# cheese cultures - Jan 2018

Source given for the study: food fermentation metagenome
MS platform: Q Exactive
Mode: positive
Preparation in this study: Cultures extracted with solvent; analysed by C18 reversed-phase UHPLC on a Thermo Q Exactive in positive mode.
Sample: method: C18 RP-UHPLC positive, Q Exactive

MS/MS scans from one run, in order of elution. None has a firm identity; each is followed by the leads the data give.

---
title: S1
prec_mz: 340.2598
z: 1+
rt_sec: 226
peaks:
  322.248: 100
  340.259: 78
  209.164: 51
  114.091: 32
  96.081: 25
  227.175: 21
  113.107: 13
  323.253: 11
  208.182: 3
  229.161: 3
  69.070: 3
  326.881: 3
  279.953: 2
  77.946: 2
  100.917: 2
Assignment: [M+H]+ of C18H33N3O3, probably O=C1CCCCCNC(=O)CCCCCNC(=O)CCCCCN1. (p = 0.74).
Possible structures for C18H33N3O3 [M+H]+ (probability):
0.74 O=C1CCCCCNC(=O)CCCCCNC(=O)CCCCCN1
0.26 other
Assigned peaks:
96.081 C6H10N+
113.107 C6H13N2+
114.091 C6H12NO+
209.164 C12H21N2O+
227.175 C12H23N2O2+
322.248 C18H32N3O2+ (H2O lost)
340.259 C18H34N3O3+ precursor

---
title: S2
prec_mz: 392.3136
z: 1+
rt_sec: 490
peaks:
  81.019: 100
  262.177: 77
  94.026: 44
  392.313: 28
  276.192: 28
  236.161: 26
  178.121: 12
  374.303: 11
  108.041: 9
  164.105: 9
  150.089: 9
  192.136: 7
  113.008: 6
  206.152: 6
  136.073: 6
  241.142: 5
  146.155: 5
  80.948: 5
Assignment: Mass differences fit H2O to 374.303. Ranked ion formulas (unconfirmed): C22H43NNaO3+ (86% of fragment height).

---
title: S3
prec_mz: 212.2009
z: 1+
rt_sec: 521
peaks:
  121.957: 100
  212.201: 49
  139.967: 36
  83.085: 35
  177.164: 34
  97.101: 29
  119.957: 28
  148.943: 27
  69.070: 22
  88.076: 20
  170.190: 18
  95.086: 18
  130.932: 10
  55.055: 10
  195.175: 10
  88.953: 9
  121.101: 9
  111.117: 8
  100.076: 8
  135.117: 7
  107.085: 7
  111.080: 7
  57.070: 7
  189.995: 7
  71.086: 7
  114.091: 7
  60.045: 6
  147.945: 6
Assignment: Ion formula C13H26NO+; adduct and structure open.

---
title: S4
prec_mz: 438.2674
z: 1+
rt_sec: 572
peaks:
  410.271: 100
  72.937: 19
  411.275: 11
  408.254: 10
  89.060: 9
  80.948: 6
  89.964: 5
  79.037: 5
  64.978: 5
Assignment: Mass differences fit CO to 410.271. Ranked ion formulas (unconfirmed): C24H40NO4S+ (39% of fragment height).

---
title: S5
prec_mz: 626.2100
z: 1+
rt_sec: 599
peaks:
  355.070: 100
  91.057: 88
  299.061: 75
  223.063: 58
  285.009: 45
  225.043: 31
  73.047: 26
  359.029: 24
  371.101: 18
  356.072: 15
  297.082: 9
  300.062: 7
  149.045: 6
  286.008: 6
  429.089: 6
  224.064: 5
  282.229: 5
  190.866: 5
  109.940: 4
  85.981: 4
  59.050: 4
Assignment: Likely siloxane background ion. (p = 0.95)

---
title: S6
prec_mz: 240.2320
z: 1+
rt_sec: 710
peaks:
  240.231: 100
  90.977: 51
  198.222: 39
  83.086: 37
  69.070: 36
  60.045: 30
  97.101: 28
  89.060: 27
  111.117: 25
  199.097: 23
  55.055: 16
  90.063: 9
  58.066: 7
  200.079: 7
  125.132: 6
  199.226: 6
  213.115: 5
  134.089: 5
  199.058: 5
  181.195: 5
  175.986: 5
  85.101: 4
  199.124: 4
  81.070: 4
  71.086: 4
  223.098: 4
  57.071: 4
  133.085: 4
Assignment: Ion formula C15H30NO+; adduct and structure open. (p = 1.00).
Assigned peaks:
55.055 C4H7+
57.071 C4H9+
58.066 C3H8N+
60.045 C2H6NO+
69.070 C5H9+
71.086 C5H11+
81.070 C6H9+
83.086 C6H11+
85.101 C6H13+
97.101 C7H13+
111.117 C8H15+
125.132 C9H17+
181.195 C13H25+ (C2H5NO lost)
198.222 C13H28N+ (C2H2O lost)
240.231 C15H30NO+ precursor
